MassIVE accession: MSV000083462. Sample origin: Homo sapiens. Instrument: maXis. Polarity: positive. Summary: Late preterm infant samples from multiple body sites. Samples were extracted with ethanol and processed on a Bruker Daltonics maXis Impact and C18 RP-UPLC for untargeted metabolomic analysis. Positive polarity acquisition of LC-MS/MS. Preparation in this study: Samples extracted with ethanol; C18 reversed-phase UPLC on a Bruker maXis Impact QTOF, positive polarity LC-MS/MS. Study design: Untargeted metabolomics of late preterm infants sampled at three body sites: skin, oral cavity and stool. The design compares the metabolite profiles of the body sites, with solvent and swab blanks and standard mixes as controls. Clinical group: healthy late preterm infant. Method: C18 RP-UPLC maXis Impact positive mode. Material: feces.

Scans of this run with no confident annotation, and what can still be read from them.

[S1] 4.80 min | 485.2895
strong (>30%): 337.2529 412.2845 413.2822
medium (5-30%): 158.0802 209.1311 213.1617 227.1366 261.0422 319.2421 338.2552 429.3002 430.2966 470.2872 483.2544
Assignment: Not annotated.

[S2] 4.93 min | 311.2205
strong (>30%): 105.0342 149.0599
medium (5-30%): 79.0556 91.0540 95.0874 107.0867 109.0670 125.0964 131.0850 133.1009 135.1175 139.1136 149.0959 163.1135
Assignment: The ion is C18H31O4+. This scan alone may not settle the call.
Assigned peaks: 91.0540 C7H7+; 105.0342 C7H5O+; 125.0964 C8H13O+; 131.0850 C10H11+; 133.1009 C10H13+; 135.1175 C10H15+; 149.0599 C9H9O2+; 149.0959 C10H13O+

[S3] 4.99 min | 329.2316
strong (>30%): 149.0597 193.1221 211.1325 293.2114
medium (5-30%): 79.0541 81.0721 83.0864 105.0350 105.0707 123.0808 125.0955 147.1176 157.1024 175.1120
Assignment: A weak lead: FA 18:2;O3, C18H32O5, [M+H]+.
Assigned peaks: 79.0541 C6H7+; 83.0864 C6H11+; 105.0707 C8H9+; 123.0808 C8H11O+; 125.0955 C8H13O+; 147.1176 C11H15+; 149.0597 C9H9O2+; 175.1120 C12H15O+; 211.1325 C12H19O3+; 293.2114 C18H29O3+ (2 H2O lost)

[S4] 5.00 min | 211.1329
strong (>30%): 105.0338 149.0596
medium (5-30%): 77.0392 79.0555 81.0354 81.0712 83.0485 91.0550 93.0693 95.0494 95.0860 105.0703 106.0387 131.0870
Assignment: Likely formula C12H18O3 ([M+H]+, ion C12H19O3+).
Assigned peaks: 77.0392 C6H5+; 83.0485 C5H7O+; 91.0550 C7H7+; 93.0693 C7H9+; 95.0494 C6H7O+; 95.0860 C7H11+; 105.0338 C7H5O+; 105.0703 C8H9+; 149.0596 C9H9O2+ (C3H10O lost)

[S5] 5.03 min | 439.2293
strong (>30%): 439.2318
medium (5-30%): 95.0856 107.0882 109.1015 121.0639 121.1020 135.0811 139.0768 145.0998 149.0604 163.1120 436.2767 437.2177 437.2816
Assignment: By mass alone: 163.1120 C11H15O+, 135.0811 C9H11O+, 121.1020 C9H13+, 109.1015 C8H13+, 95.0856 C7H11+.

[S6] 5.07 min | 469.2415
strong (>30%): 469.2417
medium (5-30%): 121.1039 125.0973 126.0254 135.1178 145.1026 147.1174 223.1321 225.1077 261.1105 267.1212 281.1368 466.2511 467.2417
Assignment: Ion formula probably C22H38NaO9+.
Assigned peaks: 135.1178 C10H15+; 147.1174 C11H15+; 223.1321 C13H19O3+; 261.1105 C13H18NaO4+; 267.1212 C12H20NaO5+; 469.2417 C22H38NaO9+ precursor

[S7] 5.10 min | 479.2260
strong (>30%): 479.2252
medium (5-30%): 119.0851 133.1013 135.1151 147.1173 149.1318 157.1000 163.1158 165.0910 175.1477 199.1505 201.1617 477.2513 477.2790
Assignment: Ion formula probably C25H35O9+.

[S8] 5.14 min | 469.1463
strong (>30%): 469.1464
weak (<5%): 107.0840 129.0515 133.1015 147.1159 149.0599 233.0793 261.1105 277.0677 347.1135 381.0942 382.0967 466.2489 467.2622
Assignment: Likely formula C23H26O9 ([M+Na]+, ion C23H26NaO9+).
Possible structures for C23H26O9 [M+Na]+ (probability): O=C(OCCOCCOC(=O)c1ccccc1C(=O)OCCOCCO)c1ccccc1 (in silico): 0.22; other: 0.78
Assigned peaks: 129.0515 C4H10NaO3+; 133.1015 C10H13+; 149.0599 C9H9O2+; 233.0793 C11H14NaO4+; 261.1105 C13H18NaO4+; 277.0677 C12H14NaO6+; 347.1135 C18H19O7+; 381.0942 C19H18NaO7+ (C4H8O2 lost); 469.1464 C23H26NaO9+ precursor

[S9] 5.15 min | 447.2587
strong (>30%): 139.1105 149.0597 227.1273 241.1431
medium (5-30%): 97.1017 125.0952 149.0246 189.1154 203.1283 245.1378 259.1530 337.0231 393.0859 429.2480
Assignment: Ion formula probably C22H39O9+.
Assigned peaks: 97.1017 C7H13+; 125.0952 C8H13O+; 149.0597 C9H9O2+; 203.1283 C10H19O4+; 227.1273 C12H19O4+; 241.1431 C13H21O4+; 245.1378 C12H21O5+; 259.1530 C13H23O5+; 429.2480 C22H37O8+ (H2O lost)

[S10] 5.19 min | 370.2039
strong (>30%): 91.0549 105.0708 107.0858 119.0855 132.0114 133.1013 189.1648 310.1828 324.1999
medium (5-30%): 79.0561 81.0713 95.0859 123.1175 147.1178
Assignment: Likely formula C19H31NO4S ([M+H]+, ion C19H32NO4S+).
Possible structures for C19H31NO4S [M+H]+ (probability): CCCCCCCC=CC=CC=CC(CC(=O)O)SCC(N)C(=O)O (in silico): 0.14; other: 0.86
Assigned peaks: 91.0549 C7H7+; 95.0859 C7H11+; 105.0708 C8H9+; 107.0858 C8H11+; 119.0855 C9H11+; 123.1175 C9H15+; 132.0114 C4H6NO2S+; 133.1013 C10H13+; 147.1178 C11H15+; 189.1648 C14H21+; 310.1828 C17H28NO2S+ (C2H4O2 lost); 324.1999 C18H30NO2S+ (CH2O2 lost)

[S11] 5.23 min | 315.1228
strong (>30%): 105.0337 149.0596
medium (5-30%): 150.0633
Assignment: [M+H]+ of C18H18O5; best candidate, uncertain: Diethylene glycol dibenzoate, O=C(OCCOCCOC(=O)c1ccccc1)c1ccccc1.
Possible structures for C18H18O5 [M+H]+ (probability): Diethylene glycol dibenzoate, O=C(OCCOCCOC(=O)c1ccccc1)c1ccccc1: 0.56; other: 0.44
Assigned peaks: 105.0337 C7H5O+; 149.0596 C9H9O2+

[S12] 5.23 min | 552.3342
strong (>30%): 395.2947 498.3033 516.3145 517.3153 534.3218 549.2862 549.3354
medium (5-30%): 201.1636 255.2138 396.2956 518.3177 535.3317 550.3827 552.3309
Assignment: Ion formula probably C30H50NO6S+. This scan alone may not settle the call.
Assigned peaks: 201.1636 C15H21+; 255.2138 C16H31S+; 395.2947 C27H39O2+; 498.3033 C30H44NO3S+ (3 H2O lost); 516.3145 C30H46NO4S+ (2 H2O lost); 535.3317 C30H49NO5S+•; 552.3309 C30H50NO6S+ precursor

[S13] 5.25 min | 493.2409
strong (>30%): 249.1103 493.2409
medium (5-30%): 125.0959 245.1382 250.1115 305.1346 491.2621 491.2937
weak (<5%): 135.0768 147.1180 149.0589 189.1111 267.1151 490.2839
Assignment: Ion formula probably C24H38NaO9+. This scan alone may not settle the call.
Assigned peaks: 125.0959 C8H13O+; 149.0589 C9H9O2+; 245.1382 C12H21O5+; 249.1103 C12H18NaO4+; 305.1346 C15H22NaO5+; 493.2409 C24H38NaO9+ precursor

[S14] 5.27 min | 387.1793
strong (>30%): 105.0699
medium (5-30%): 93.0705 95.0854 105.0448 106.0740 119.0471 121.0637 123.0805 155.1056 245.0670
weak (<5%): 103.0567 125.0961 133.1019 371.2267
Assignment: Ion formula probably C22H27O6+. This scan alone may not settle the call.
Possible structures for C22H26O6 [M+H]+ (probability): Cc1ccc(C2OC3COC(c4ccc(C)cc4)OC3C(C(O)CO)O2)cc1: 0.27; Cc1cccc(C2OC3COC(c4cccc(C)c4)OC3C(C(O)CO)O2)c1: 0.05; Cc1ccc(C2OC3COC(c4ccccc4C)OC3C(C(O)CO)O2)cc1: 0.04; other: 0.64
Assigned peaks: 93.0705 C7H9+; 95.0854 C7H11+; 105.0699 C8H9+; 123.0805 C8H11O+; 125.0961 C8H13O+; 133.1019 C10H13+

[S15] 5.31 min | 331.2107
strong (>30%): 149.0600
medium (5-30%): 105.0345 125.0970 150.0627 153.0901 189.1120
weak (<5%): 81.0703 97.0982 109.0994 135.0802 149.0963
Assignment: Ion formula probably C17H31O6+. This spectrum alone may not be enough to confirm it.
Assigned peaks: 81.0703 C6H9+; 105.0345 C7H5O+; 125.0970 C8H13O+; 135.0802 C9H11O+; 149.0600 C9H9O2+; 149.0963 C10H13O+; 189.1120 C9H17O4+

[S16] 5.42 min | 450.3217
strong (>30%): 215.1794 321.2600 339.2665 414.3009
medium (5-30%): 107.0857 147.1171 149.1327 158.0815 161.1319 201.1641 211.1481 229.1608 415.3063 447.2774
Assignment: Likely Glycoursodeoxycholic acid, CC(CCC(=O)NCC(=O)O)C1CCC2C3C(O)CC4CC(O)CCC4(C)C3CCC12C (C26H43NO5, [M+H]+).
Possible structures for C26H43NO5 [M+H]+ (probability): Glycoursodeoxycholic acid, CC(CCC(=O)NCC(=O)O)C1CCC2C3C(O)CC4CC(O)CCC4(C)C3CCC12C: 0.81; glycodeoxycholic acid, CC(CCC(=O)NCC(=O)O)C1CCC2C3CCC4CC(O)CCC4(C)C3CC(O)C12C: 0.03; other: 0.16
Assigned peaks: 107.0857 C8H11+; 147.1171 C11H15+; 149.1327 C11H17+; 158.0815 C7H12NO3+ from *C(C)CCC(=O)NCC(=O)O; 161.1319 C12H17+; 201.1641 C15H21+; 211.1481 C16H19+; 215.1794 C16H23+; 339.2665 C24H35O+; 414.3009 C26H40NO3+ (2 H2O lost)

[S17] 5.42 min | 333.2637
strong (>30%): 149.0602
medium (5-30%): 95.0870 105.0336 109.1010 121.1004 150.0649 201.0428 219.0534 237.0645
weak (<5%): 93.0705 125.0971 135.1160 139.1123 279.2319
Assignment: The ion is C18H37O5+. This scan alone may not settle the call.

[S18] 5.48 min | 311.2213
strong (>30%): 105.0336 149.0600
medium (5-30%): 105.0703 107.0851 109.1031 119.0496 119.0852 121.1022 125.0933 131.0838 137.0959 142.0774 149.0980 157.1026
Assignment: Likely formula C18H30O4 ([M+H]+, ion C18H31O4+). This scan alone may not settle the call.
Possible structures for C18H30O4 [M+H]+ (probability): Sterebin A, CC(=O)C=CC1C(C)(O)C(O)C(O)C2C(C)(C)CCCC21C: 0.24; other: 0.76
Assigned peaks: 105.0336 C7H5O+; 105.0703 C8H9+; 107.0851 C8H11+; 119.0496 C8H7O+; 119.0852 C9H11+; 121.1022 C9H13+; 137.0959 C9H13O+; 142.0774 C11H10+•; 149.0600 C9H9O2+

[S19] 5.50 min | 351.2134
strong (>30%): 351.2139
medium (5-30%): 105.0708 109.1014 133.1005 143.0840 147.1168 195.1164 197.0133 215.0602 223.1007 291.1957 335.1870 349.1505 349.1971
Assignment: Ion formula probably C18H32NaO5+. This scan alone may not settle the call.

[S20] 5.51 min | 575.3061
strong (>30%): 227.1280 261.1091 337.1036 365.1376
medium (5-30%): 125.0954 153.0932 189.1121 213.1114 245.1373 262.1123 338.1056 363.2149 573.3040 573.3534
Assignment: Ion formula probably C28H47O12+. This scan alone may not settle the call. Much of the strong signal is not assigned to this ion.

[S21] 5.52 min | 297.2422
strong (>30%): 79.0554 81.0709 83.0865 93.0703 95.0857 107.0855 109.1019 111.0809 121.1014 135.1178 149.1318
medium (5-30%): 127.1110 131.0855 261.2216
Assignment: A weak lead: FA 18:2;O, C18H32O3, [M+H]+.
Assigned peaks: 81.0709 C6H9+; 83.0865 C6H11+; 93.0703 C7H9+; 95.0857 C7H11+; 107.0855 C8H11+; 109.1019 C8H13+; 111.0809 C7H11O+; 121.1014 C9H13+; 127.1110 C8H15O+; 131.0855 C10H11+; 135.1178 C10H15+; 149.1318 C11H17+; 261.2216 C18H29O+ (2 H2O lost)

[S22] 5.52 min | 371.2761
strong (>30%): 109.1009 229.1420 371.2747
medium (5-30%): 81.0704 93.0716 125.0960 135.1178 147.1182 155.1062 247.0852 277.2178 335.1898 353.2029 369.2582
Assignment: By mass alone: 135.1178 C10H15+, 109.1009 C8H13+, 81.0704 C6H9+.

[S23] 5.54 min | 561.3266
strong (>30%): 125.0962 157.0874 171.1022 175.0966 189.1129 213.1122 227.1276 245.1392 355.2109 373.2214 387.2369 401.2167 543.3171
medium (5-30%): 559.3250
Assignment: Ion formula probably C28H49O11+.
Assigned peaks: 125.0962 C8H13O+; 171.1022 C9H15O3+; 175.0966 C8H15O4+; 189.1129 C9H17O4+; 213.1122 C11H17O4+; 227.1276 C12H19O4+; 245.1392 C12H21O5+; 355.2109 C19H31O6+; 373.2214 C19H33O7+; 387.2369 C20H35O7+; 401.2167 C20H33O8+; 543.3171 C28H47O10+ (H2O lost)

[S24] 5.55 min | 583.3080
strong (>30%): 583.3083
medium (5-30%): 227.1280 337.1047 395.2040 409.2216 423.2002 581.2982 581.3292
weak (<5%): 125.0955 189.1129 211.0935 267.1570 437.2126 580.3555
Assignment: Likely formula C28H48O11 ([M+Na]+, ion C28H48NaO11+).
Assigned peaks: 125.0955 C8H13O+; 189.1129 C9H17O4+; 211.0935 C9H16NaO4+; 227.1280 C12H19O4+; 267.1570 C13H24NaO4+; 395.2040 C19H32NaO7+; 423.2002 C20H32NaO8+; 437.2126 C21H34NaO8+; 583.3083 C28H48NaO11+ precursor

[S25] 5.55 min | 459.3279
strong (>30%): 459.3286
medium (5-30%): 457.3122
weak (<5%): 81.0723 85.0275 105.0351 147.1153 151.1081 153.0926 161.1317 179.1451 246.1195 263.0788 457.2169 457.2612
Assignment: By mass alone: 161.1317 C12H17+, 85.0275 C4H5O2+.

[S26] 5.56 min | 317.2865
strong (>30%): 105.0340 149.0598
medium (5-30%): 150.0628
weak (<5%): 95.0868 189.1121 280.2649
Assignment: Ion formula probably C18H38NO3+. What was isolated is the M+1 isotope of that ion.

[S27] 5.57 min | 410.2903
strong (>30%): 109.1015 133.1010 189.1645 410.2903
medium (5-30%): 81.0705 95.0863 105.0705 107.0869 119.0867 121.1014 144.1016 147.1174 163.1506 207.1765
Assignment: Likely formula C23H39NO5 ([M+H]+, ion C23H40NO5+).
Assigned peaks: 81.0705 C6H9+; 95.0863 C7H11+; 105.0705 C8H9+; 109.1015 C8H13+; 121.1014 C9H13+; 133.1010 C10H13+; 144.1016 C7H14NO2+; 147.1174 C11H15+; 189.1645 C14H21+; 410.2903 C23H40NO5+ precursor

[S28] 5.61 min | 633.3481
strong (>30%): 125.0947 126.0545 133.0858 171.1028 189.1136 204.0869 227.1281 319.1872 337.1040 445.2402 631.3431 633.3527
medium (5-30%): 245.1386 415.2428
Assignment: Ion formula probably C31H53O13+. This scan alone may not settle the call.

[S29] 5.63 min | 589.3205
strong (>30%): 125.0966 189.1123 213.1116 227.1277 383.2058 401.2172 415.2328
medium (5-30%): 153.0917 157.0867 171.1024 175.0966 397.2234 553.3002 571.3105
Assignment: Ion formula probably C29H49O12+.
Assigned peaks: 125.0966 C8H13O+; 153.0917 C9H13O2+; 157.0867 C8H13O3+; 171.1024 C9H15O3+; 175.0966 C8H15O4+; 189.1123 C9H17O4+; 213.1116 C11H17O4+; 227.1277 C12H19O4+; 383.2058 C20H31O7+; 397.2234 C21H33O7+; 401.2172 C20H33O8+; 415.2328 C21H35O8+; 553.3002 C29H45O10+ (2 H2O lost); 571.3105 C29H47O11+ (H2O lost)
